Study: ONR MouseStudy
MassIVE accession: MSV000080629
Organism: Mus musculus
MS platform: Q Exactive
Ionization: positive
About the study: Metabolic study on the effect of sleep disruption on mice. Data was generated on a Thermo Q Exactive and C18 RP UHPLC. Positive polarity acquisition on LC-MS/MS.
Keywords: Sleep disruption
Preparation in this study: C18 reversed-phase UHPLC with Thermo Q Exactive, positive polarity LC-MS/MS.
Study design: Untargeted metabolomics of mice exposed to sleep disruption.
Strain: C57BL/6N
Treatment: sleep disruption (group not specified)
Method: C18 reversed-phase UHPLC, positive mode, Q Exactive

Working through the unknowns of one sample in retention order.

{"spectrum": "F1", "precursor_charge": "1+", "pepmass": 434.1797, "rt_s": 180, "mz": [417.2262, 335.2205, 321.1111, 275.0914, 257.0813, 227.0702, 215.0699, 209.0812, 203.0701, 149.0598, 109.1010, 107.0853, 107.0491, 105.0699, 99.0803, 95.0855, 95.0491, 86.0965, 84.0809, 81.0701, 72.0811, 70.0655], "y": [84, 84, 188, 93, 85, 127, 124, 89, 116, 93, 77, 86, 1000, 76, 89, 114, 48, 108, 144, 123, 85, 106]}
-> Ion C22H28NO8+, likely [M+NH4]+ of C22H24O8; structure open. A better scan would help confirm this. Confidence 0.90.
Assigned peaks: 81.0701 = C6H9+ | 95.0491 = C6H7O+ | 95.0855 = C7H11+ | 99.0803 = C6H11O+ | 105.0699 = C8H9+ | 107.0491 = C7H7O+ | 107.0853 = C8H11+ | 109.1010 = C8H13+ | 149.0598 = C9H9O2+ | 203.0701 = C12H11O3+ | 209.0812 = C11H13O4+ | 215.0699 = C13H11O3+ | 227.0702 = C14H11O3+ | 257.0813 = C15H13O4+ (loss of C7H15NO4) | 275.0914 = C15H15O5+ (loss of C7H13NO3) | 321.1111 = C20H17O4+ (loss of C2H11NO4)

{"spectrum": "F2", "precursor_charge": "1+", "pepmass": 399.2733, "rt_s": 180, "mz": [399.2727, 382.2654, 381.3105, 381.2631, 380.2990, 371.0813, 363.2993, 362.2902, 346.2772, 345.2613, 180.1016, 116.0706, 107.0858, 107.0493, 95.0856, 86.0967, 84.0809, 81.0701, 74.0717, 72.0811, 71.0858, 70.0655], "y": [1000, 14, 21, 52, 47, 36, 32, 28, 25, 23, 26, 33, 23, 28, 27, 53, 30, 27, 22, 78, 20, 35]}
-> Precursor loses H2O to 381.2631. Small ions: 116.0706 C5H10NO2+, 107.0858 C8H11+, 95.0856 C7H11+, 86.0967 C5H12N+, 84.0809 C5H10N+, 81.0701 C6H9+, 74.0717 C2H8N3+, 72.0811 C4H10N+, 71.0858 C5H11+, 70.0655 C4H8N+. Formula candidates: C18H35N6O4+ (71% of fragment height).

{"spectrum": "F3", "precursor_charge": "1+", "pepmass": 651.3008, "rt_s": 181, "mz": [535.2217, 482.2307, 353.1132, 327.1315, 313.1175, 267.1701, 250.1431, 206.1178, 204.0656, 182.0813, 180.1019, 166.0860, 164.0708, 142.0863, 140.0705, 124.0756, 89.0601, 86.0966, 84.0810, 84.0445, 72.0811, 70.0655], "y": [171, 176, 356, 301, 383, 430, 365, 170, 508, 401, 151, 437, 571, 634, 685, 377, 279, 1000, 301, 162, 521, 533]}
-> Ion C34H43N4O9+, likely [M+H]+ of C34H42N4O9; structure open. Likely class: Tetrapyrroles and derivatives. A better scan would help confirm this. Confidence 0.82.
Assigned peaks: 70.0655 = C4H8N+ | 72.0811 = C4H10N+ | 84.0445 = C4H6NO+ | 84.0810 = C5H10N+ | 86.0966 = C5H12N+ | 124.0756 = C7H10NO+ | 140.0705 = C7H10NO2+ | 142.0863 = C7H12NO2+ | 164.0708 = C9H10NO2+ | 166.0860 = C9H12NO2+ | 180.1019 = C10H14NO2+ | 182.0813 = C9H12NO3+ | 204.0656 = C11H10NO3+ | 206.1178 = C12H16NO2+ | 250.1431 = C14H20NO3+ | 267.1701 = C14H23N2O3+ | 313.1175 = C17H17N2O4+ | 353.1132 = C19H17N2O5+
Candidates for C34H42N4O9 [M+H]+, with the chance of each: COC(=O)C1C(=O)c2c([nH]c(CC3NC(=O)C(C)=C3CCO)c2C)C1c1[nH]c(CC2NC(=O)C(CCO)=C2C)c(C)c1CCC(=O)O (in silico), p=0.14 | other, p=0.86

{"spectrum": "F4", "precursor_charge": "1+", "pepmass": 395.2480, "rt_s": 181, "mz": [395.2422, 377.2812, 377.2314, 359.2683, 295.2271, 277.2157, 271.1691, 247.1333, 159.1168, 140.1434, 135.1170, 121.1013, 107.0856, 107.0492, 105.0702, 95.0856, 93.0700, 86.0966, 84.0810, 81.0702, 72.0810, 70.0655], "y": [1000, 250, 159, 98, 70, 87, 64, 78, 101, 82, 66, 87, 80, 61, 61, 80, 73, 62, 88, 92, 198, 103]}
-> Small ions: 159.1168 C12H15+, 140.1434 C9H18N+, 135.1170 C10H15+, 107.0856 C8H11+, 105.0702 C8H9+, 95.0856 C7H11+, 93.0700 C7H9+, 86.0966 C5H12N+, 84.0810 C5H10N+, 81.0702 C6H9+, 72.0810 C4H10N+, 70.0655 C4H8N+.

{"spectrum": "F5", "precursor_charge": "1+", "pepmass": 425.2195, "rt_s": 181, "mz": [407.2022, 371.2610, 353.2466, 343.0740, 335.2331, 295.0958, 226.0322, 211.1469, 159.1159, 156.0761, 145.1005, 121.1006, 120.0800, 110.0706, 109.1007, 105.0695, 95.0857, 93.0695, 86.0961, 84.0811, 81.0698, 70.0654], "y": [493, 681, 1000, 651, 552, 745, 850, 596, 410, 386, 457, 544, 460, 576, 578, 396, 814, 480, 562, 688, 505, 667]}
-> Small ions: 156.0761 C6H10N3O2+, 110.0706 C5H8N3+, 109.1007 C8H13+, 105.0695 C8H9+, 95.0857 C7H11+, 93.0695 C7H9+, 86.0961 C5H12N+, 84.0811 C5H10N+, 81.0698 C6H9+, 70.0654 C4H8N+.

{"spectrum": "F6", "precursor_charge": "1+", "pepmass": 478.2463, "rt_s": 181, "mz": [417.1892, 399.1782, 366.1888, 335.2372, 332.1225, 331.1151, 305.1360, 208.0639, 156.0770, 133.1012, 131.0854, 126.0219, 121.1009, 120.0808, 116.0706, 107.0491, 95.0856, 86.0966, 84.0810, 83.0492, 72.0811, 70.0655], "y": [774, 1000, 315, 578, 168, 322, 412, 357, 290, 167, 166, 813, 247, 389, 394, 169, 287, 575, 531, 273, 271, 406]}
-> Small ions: 133.1012 C10H13+, 131.0854 C10H11+, 120.0808 C8H10N+, 116.0706 C5H10NO2+, 95.0856 C7H11+, 86.0966 C5H12N+, 84.0810 C5H10N+, 72.0811 C4H10N+, 70.0655 C4H8N+.

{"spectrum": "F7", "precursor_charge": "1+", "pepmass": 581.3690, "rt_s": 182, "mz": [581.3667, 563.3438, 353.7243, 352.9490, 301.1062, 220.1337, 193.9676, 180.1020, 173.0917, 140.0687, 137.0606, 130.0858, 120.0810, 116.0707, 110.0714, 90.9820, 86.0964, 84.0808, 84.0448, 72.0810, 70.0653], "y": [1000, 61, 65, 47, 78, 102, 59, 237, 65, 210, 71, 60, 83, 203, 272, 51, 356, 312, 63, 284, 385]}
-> Small ions: 173.0917 C7H13N2O3+, 120.0810 C8H10N+, 116.0707 C5H10NO2+, 86.0964 C5H12N+, 84.0808 C5H10N+, 84.0448 C4H6NO+, 72.0810 C4H10N+, 70.0653 C4H8N+.

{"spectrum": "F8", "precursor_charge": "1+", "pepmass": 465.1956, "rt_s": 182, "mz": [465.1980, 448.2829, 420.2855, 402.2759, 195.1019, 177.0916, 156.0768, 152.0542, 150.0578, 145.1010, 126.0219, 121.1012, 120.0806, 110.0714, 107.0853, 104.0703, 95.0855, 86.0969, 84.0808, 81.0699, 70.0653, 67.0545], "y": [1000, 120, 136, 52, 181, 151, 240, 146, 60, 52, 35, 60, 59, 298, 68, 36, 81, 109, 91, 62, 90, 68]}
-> Ion formula probably C21H29N4O8+. This spectrum alone may not be enough to confirm it. Confidence 0.59.
Assigned peaks: 67.0545 = C5H7+ | 70.0653 = C4H8N+ | 81.0699 = C6H9+ | 84.0808 = C5H10N+ | 86.0969 = C5H12N+ | 95.0855 = C7H11+ | 104.0703 = C4H10NO2+ | 107.0853 = C8H11+ | 110.0714 = C5H8N3+ | 120.0806 = C8H10N+ | 145.1010 = C11H13+ | 156.0768 = C6H10N3O2+ | 177.0916 = C11H13O2+ | 195.1019 = C11H15O3+ | 465.1980 = C21H29N4O8+ precursor
Candidates for C21H28N4O8 [M+H]+, with the chance of each: CC(NC(=O)C(CC(=O)O)NC(=O)C1CCCN1C(=O)C(N)Cc1ccc(O)cc1)C(=O)O (in silico), p=0.10 | other, p=0.90

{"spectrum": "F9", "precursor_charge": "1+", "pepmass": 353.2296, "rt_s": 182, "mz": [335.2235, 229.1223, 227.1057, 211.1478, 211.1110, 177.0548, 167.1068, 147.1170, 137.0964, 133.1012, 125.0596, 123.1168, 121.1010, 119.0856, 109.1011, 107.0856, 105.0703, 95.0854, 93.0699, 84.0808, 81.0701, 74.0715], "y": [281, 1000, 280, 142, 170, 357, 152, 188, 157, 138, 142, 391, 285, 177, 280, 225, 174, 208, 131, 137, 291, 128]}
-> Small ions: 147.1170 C11H15+, 133.1012 C10H13+, 123.1168 C9H15+, 119.0856 C9H11+, 109.1011 C8H13+, 107.0856 C8H11+, 105.0703 C8H9+, 95.0854 C7H11+, 93.0699 C7H9+, 84.0808 C5H10N+, 81.0701 C6H9+, 74.0715 C2H8N3+.

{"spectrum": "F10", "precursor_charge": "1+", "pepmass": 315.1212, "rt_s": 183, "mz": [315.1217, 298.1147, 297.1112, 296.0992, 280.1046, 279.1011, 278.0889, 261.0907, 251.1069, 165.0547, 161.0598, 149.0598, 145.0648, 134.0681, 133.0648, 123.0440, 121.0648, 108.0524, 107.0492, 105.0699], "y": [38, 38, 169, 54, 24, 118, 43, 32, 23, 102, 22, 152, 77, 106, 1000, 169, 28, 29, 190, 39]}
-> [M+H]+ of C18H18O5; a weak lead is 6-Hydroxyenterolactone, O=C1OCC(Cc2cccc(O)c2)C1Cc1cc(O)ccc1O or something close to it. Likely class: Furanoid lignans. Confidence 0.52.
Assigned peaks: 107.0492 = C7H7O+ | 123.0440 = C7H7O2+ (loss of C11H12O3) | 133.0648 = C9H9O+ (loss of C9H10O4) | 145.0648 = C10H9O+ (loss of C8H10O4) | 149.0598 = C9H9O2+ (loss of C9H10O3) | 165.0547 = C9H9O3+ (loss of C9H10O2) | 279.1011 = C18H15O3+ (loss of 2 H2O) | 297.1112 = C18H17O4+ (loss of H2O) | 315.1217 = C18H19O5+ precursor
Candidates for C18H18O5 [M+H]+, with the chance of each: 5-Hydroxyenterolactone, O=C1OCC(Cc2cccc(O)c2)C1Cc1cc(O)cc(O)c1, p=0.26 | 4'-Hydroxyenterolactone, O=C1OCC(Cc2ccc(O)c(O)c2)C1Cc1cccc(O)c1, p=0.10 | 4-Hydroxyenterolactone, O=C1OCC(Cc2cccc(O)c2)C1Cc1ccc(O)c(O)c1, p=0.08 | 6'-Hydroxyenterolactone, O=C1OCC(Cc2cc(O)ccc2O)C1Cc1cccc(O)c1, p=0.04 | 6-Hydroxyenterolactone, O=C1OCC(Cc2cccc(O)c2)C1Cc1cc(O)ccc1O, p=0.04 | other, p=0.48

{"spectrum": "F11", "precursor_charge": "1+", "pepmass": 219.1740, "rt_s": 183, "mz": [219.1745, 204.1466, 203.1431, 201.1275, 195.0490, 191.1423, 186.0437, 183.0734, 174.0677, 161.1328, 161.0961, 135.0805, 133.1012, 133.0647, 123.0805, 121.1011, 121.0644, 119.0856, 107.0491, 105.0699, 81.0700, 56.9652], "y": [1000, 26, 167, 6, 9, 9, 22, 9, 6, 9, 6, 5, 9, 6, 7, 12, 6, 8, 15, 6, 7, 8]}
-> Ion formula probably C15H23O+. Confidence 0.74.
Assigned peaks: 81.0700 = C6H9+ (loss of C9H14O) | 107.0491 = C7H7O+ (loss of C8H16) | 119.0856 = C9H11+ (loss of C6H12O) | 133.1012 = C10H13+ (loss of C5H10O) | 161.1328 = C12H17+ (loss of C3H6O) | 191.1423 = C13H19O+ (loss of C2H4) | 203.1431 = C14H19O+ (loss of CH4) | 219.1745 = C15H23O+ precursor
Candidates for C15H22O [M+H]+, with the chance of each: 3,5-Di-tert-butylbenzaldehyde, CC(C)(C)c1cc(C=O)cc(C(C)(C)C)c1, p=0.38 | other, p=0.62

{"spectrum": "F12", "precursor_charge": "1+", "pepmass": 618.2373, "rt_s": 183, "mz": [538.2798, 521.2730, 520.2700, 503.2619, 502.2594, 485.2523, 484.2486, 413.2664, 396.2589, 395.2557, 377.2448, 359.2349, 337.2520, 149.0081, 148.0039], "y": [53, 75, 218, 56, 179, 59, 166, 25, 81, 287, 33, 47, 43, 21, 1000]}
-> [M+Na]+ of C26H45NO10S2; a weak lead is 3-Sulfocholyltaurine, CC(CCC(=O)NCCS(=O)(=O)O)C1CCC2C3C(O)CC4CC(OS(=O)(=O)O)CCC4(C)C3CC(O)C12C or something close to it. Likely class: Steroids and steroid derivatives. Confidence 0.52.
Assigned peaks: 520.2700 = C26H43NNaO6S+ (loss of H2O4S) | 538.2798 = C26H45NNaO7S+ (loss of SO3)
Candidates for C26H45NO10S2 [M+Na]+, with the chance of each: 3-Sulfocholyltaurine, CC(CCC(=O)NCCS(=O)(=O)O)C1CCC2C3C(O)CC4CC(OS(=O)(=O)O)CCC4(C)C3CC(O)C12C, p=0.14 | CC(CCC(=O)NCCS(=O)(=O)O)C1CCC2C3C(OS(=O)(=O)O)CC4CC(O)CCC4(C)C3CC(O)C12C, p=0.09 | CC(CCC(=O)NCCS(=O)(=O)O)C1CCC2C3C(OS(=O)(=O)O)C(O)C4CC(O)CCC4(C)C3CCC12C, p=0.07 | other, p=0.70

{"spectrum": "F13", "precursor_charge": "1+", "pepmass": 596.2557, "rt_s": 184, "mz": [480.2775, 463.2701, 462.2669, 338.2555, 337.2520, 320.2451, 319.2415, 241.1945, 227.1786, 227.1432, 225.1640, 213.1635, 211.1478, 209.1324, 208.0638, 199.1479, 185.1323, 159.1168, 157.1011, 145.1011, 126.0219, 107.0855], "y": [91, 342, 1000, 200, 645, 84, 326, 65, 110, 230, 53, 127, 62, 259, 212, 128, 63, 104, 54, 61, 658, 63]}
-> [M+H]+ of C26H45NO10S2; a weak lead is 3-Sulfocholyltaurine, CC(CCC(=O)NCCS(=O)(=O)O)C1CCC2C3C(O)CC4CC(OS(=O)(=O)O)CCC4(C)C3CC(O)C12C or something close to it. Likely class: Steroids and steroid derivatives. Confidence 0.52.
Assigned peaks: 107.0855 = C8H11+ | 126.0219 = C2H8NO3S+ | 145.1011 = C11H13+ | 157.1011 = C12H13+ | 159.1168 = C12H15+ | 185.1323 = C14H17+ | 199.1479 = C15H19+ | 208.0638 = C7H14NO4S+ | 209.1324 = C16H17+ | 211.1478 = C16H19+ | 213.1635 = C16H21+ | 225.1640 = C17H21+ | 227.1432 = C16H19O+ | 227.1786 = C17H23+ | 241.1945 = C18H25+ | 319.2415 = C24H31+ | 337.2520 = C24H33O+ | 462.2669 = C22H40NO9+ (loss of C4H6OS2) | 480.2775 = C22H42NO10+ (loss of C4H4S2)
Candidates for C26H45NO10S2 [M+H]+, with the chance of each: 3-Sulfocholyltaurine, CC(CCC(=O)NCCS(=O)(=O)O)C1CCC2C3C(O)CC4CC(OS(=O)(=O)O)CCC4(C)C3CC(O)C12C, p=0.40 | CC(CCC(=O)NCCS(=O)(=O)O)C1CCC2C3C(OS(=O)(=O)O)CC4CC(O)CCC4(C)C3CC(O)C12C, p=0.13 | CC(CCC(=O)NCCS(=O)(=O)O)C1CCC2C3C(OS(=O)(=O)O)C(O)C4CC(O)CCC4(C)C3CCC12C, p=0.06 | other, p=0.41

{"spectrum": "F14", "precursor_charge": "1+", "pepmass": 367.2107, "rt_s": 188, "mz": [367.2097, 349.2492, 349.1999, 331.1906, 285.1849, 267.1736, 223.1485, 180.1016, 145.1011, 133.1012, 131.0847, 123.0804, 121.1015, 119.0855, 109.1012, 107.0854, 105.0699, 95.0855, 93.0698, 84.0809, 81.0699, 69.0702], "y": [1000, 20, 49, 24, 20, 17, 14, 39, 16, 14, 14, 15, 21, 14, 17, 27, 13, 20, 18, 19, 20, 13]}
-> Precursor loses H2O to 349.1999, 2 H2O to 331.1906. Small ions: 145.1011 C11H13+, 133.1012 C10H13+, 119.0855 C9H11+, 109.1012 C8H13+, 107.0854 C8H11+, 105.0699 C8H9+, 95.0855 C7H11+, 93.0698 C7H9+, 84.0809 C5H10N+, 81.0699 C6H9+, 69.0702 C5H9+. Formula candidates: C21H27N4O2+ (95% of fragment height).

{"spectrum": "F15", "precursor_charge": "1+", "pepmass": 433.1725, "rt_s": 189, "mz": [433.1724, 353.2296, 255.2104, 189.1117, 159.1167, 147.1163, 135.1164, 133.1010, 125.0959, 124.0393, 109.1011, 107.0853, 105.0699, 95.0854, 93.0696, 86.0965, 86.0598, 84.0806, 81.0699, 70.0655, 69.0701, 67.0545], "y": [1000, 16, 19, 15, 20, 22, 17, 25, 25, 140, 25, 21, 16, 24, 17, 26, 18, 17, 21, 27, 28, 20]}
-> [M+Na]+ of C23H26N2O5; best candidate, uncertain: COc1cc(C=CC(=O)NCCCCNC(=O)C=Cc2ccc(O)cc2)ccc1O. Likely class: Cinnamic acids and derivatives. This ion alone may not settle the call. Confidence 0.66.
Assigned peaks: 67.0545 = C5H7+ | 69.0701 = C5H9+ | 70.0655 = C4H8N+ | 81.0699 = C6H9+ | 84.0806 = C5H10N+ | 86.0598 = C4H8NO+ | 86.0965 = C5H12N+ | 93.0696 = C7H9+ | 95.0854 = C7H11+ | 105.0699 = C8H9+ | 107.0853 = C8H11+ | 109.1011 = C8H13+ | 124.0393 = C6H6NO2+ | 125.0959 = C8H13O+ | 133.1010 = C10H13+ | 135.1164 = C10H15+ | 147.1163 = C11H15+ | 159.1167 = C12H15+ | 189.1117 = C9H17O4+ | 433.1724 = C23H26N2NaO5+ precursor
